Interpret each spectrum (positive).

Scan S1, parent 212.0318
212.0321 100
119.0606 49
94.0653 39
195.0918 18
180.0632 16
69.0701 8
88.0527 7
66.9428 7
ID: No annotation. Observed at 1228 s.

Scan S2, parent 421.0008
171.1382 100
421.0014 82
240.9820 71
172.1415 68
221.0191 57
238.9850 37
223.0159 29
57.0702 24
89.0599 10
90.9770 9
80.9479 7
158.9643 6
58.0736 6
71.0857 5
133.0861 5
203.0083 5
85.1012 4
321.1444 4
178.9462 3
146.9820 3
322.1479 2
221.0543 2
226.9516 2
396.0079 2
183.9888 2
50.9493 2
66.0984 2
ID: Tentatively Sucralose, OCC1OC(OC2(CCl)OC(CCl)C(O)C2O)C(O)C(O)C1Cl or a related isomer (C12H19Cl3O8, [M+Na]+). What was isolated is the M+2 isotope of that ion. (p = 0.55). Observed at 1235 s.

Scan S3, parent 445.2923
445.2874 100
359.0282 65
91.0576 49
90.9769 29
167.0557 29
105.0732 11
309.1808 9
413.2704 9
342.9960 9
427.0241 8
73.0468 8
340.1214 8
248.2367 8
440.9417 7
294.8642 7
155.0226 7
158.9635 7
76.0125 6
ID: Reads as siloxane background ion. (p = 0.95). Observed at 1249 s.

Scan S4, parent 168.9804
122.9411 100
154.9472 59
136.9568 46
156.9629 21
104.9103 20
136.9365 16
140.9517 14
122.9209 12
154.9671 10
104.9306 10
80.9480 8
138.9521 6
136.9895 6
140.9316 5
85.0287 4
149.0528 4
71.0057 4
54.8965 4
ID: Reads as inorganic or metal-containing ion. (p = 0.80). Observed at 1262 s.

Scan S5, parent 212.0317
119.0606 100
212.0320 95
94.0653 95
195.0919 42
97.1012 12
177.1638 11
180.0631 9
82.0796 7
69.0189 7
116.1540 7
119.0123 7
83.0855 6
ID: Not annotated. Observed at 1289 s.

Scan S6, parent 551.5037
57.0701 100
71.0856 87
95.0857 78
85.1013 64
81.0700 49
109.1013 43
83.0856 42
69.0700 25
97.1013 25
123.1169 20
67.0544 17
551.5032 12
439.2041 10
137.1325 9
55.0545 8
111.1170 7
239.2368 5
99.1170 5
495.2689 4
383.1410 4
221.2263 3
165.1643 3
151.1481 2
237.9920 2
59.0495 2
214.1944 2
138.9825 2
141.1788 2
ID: Tentative composition C35H67O4+. Observed at 1302 s.
Peak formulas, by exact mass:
- m/z 551.5032 precursor
- m/z 239.2368 C16H31O+
- m/z 137.1325 C10H17+
- m/z 123.1169 C9H15+
- m/z 111.1170 C8H15+
- m/z 109.1013 C8H13+
- m/z 99.1170 C7H15+
- m/z 97.1013 C7H13+
- m/z 95.0857 C7H11+
- m/z 85.1013 C6H13+
- m/z 83.0856 C6H11+
- m/z 81.0700 C6H9+
- m/z 71.0856 C5H11+
- m/z 69.0700 C5H9+
- m/z 67.0544 C5H7+
- m/z 57.0701 C4H9+
- m/z 55.0545 C4H7+

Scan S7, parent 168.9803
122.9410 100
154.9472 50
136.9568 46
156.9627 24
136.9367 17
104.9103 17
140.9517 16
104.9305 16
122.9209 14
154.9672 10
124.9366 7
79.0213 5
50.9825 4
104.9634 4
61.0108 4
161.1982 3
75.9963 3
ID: Reads as inorganic or metal-containing ion. (p = 0.80). Observed at 1310 s.

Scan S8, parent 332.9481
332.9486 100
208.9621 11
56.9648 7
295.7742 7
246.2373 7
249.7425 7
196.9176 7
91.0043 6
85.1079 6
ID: Reads as inorganic or metal-containing ion. (p = 0.65). Observed at 1335 s.

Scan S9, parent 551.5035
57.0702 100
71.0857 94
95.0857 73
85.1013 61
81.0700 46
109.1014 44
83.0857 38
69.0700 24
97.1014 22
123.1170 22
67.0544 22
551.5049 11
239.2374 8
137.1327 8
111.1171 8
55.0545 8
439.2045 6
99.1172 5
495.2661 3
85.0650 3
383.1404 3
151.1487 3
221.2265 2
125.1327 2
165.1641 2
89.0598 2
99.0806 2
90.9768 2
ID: Tentative composition C35H67O4+. Observed at 1339 s.
Peak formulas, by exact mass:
- m/z 551.5049 precursor
- m/z 239.2374 C16H31O+
- m/z 137.1327 C10H17+
- m/z 123.1170 C9H15+
- m/z 111.1171 C8H15+
- m/z 109.1014 C8H13+
- m/z 99.1172 C7H15+
- m/z 97.1014 C7H13+
- m/z 95.0857 C7H11+
- m/z 85.1013 C6H13+
- m/z 83.0857 C6H11+
- m/z 81.0700 C6H9+
- m/z 71.0857 C5H11+
- m/z 69.0700 C5H9+
- m/z 67.0544 C5H7+
- m/z 57.0702 C4H9+
- m/z 55.0545 C4H7+

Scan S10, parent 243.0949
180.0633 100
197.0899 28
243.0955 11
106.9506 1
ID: Ion C8H14F3N2O3+, likely [M+H]+ of C8H13F3N2O3; structure open. Likely class: Carboxylic acids and derivatives. (p = 0.71). Observed at 1340 s.
Possible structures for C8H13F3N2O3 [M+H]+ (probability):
- N(6)-trifluoroacetyl-lysine, NC(CCCCNC(=O)C(F)(F)F)C(=O)O: 0.31
- none of these: 0.69
Peak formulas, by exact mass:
- m/z 243.0955 precursor
- m/z 197.0899 C7H12F3N2O+ loss of CH2O2
- m/z 180.0633 C7H9F3NO+ loss of CH5NO2

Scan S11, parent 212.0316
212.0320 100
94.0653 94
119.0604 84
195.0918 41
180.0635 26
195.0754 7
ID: Unassigned. Observed at 1351 s.

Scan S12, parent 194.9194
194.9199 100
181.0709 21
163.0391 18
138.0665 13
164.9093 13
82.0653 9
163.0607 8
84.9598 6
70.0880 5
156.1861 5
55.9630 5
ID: Precursor loses CH2O to 164.9093. Observed at 1352 s.

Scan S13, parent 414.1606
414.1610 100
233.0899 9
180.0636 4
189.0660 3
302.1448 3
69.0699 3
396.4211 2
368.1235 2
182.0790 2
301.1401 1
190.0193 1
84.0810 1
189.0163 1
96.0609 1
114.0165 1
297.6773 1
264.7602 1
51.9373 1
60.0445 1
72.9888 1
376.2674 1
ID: Low-mass fragments fit 84.0810 C5H10N+, 69.0699 C5H9+, 60.0445 C2H6NO+. Observed at 1354 s.

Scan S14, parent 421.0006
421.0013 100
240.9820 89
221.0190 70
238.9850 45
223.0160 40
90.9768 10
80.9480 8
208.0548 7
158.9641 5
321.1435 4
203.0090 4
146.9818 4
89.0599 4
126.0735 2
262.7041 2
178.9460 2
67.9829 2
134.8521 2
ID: Tentatively Sucralose, OCC1OC(OC2(CCl)OC(CCl)C(O)C2O)C(O)C(O)C1Cl or a related isomer (C12H19Cl3O8, [M+Na]+). What was isolated is the M+2 isotope of that ion. (p = 0.52). Observed at 1356 s.

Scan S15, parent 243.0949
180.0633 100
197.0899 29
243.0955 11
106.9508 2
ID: Ion C8H14F3N2O3+, likely [M+H]+ of C8H13F3N2O3; structure open. Likely class: Carboxylic acids and derivatives. (p = 0.71). Observed at 1361 s.
Possible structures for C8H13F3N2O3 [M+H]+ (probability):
- N(6)-trifluoroacetyl-lysine, NC(CCCCNC(=O)C(F)(F)F)C(=O)O: 0.31
- none of these: 0.69
Peak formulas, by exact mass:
- m/z 243.0955 precursor
- m/z 197.0899 C7H12F3N2O+ loss of CH2O2
- m/z 180.0633 C7H9F3NO+ loss of CH5NO2

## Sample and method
Instrument: Q Exactive HF
Sample metadata: setting: river, Luxembourg monitoring; method: LC-HRMS Q Exactive HF, positive mode; extract: solid-phase extraction (HLB disk), acetonitrile/water 10:90; material: river surface water
Data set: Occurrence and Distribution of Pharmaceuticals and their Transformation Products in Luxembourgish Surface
